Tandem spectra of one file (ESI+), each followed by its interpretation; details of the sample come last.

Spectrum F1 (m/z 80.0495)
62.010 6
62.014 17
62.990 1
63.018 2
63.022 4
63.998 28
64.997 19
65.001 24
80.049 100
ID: Best ion formula, uncertain: C5H6N+. tR 11.9 min.

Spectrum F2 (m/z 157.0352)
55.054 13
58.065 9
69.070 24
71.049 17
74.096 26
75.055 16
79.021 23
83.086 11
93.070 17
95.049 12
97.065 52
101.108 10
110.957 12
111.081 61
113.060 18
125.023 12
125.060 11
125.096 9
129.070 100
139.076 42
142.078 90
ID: Best ion formula, uncertain: C4H13O2S2+. Another ion of the same compound would help confirm this. tR 11.9 min.

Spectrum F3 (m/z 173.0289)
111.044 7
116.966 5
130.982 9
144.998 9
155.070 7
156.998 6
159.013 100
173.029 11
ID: Unknown. tR 12.0 min.

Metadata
Instrument: Q Exactive HF
Study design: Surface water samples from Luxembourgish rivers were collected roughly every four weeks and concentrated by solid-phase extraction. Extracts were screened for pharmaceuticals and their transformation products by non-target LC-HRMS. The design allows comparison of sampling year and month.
Sample metadata: extract: solid-phase extraction (HLB disk), acetonitrile/water 10:90; material: river surface water; method: LC-HRMS Q Exactive HF, positive mode; setting: river, Luxembourg monitoring
Study: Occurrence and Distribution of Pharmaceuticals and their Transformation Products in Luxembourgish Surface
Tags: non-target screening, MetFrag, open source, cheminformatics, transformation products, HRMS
